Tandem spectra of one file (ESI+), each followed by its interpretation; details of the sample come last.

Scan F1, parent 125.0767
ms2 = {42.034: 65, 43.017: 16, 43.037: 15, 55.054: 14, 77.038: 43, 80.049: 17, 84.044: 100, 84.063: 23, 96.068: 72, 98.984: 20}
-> No annotation. Observed at 24.6 min.

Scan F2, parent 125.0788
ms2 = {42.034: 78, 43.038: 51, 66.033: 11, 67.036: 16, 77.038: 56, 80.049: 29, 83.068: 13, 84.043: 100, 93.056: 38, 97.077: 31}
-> Precursor loses C2H2O to 83.068. Small ions: 42.034 C2H4N+. Observed at 24.7 min.

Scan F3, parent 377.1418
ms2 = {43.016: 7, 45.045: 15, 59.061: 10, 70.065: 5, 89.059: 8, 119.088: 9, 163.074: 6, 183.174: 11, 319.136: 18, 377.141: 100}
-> Small ions: 89.059 C4H9O2+, 70.065 C4H8N+, 59.061 C2H7N2+. Commonly read as 89.059 (polyethylene glycol unit), 70.065 (proline immonium), though other structures fit. Observed at 24.7 min.

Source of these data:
Organism: Homo sapiens
Mass spectrometer: 6545 Q-TOF LC/MS
Dose: 10 uL injection
Project: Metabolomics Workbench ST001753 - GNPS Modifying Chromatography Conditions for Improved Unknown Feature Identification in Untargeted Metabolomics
